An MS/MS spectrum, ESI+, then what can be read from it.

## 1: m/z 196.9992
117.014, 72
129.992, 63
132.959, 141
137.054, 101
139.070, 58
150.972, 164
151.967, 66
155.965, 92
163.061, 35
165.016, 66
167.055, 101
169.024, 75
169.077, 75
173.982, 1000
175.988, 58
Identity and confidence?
Reads as inorganic or metal-containing ion. Confidence 0.80. RT = 2.7 min

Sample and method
Mass spectrometer: maXis
Preparation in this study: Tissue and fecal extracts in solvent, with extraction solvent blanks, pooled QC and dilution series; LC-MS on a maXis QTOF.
This injection: run type: pooled QC
Project: CalTech murine model autism study
